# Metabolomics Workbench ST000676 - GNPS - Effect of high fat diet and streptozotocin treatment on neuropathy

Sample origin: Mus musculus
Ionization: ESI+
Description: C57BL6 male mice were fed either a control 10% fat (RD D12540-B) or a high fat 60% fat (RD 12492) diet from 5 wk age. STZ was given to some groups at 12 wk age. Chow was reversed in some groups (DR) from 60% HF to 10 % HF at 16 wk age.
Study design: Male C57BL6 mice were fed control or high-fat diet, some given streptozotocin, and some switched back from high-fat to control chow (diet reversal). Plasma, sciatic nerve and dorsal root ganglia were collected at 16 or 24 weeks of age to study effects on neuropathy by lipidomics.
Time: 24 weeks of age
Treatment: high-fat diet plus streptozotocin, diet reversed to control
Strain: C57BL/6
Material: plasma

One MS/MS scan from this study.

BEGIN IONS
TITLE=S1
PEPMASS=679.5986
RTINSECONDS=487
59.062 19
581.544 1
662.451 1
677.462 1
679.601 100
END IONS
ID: Ion formula probably C41H79N2O5+. This ion alone may not settle the call.
